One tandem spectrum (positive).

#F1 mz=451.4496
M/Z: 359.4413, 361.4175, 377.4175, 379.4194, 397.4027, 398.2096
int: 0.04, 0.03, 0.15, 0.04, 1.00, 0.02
annotation: -, -, -, -, C26H53O2+ (loss of C4H6), -
Best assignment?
Ion formula probably C30H59O2+. Another ion of the same compound would help confirm this. Elutes at 22.9 min.

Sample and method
Source: Homo sapiens
Method: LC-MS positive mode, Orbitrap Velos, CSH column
Extract: modified Folch chloroform/methanol
Material: plasma
Data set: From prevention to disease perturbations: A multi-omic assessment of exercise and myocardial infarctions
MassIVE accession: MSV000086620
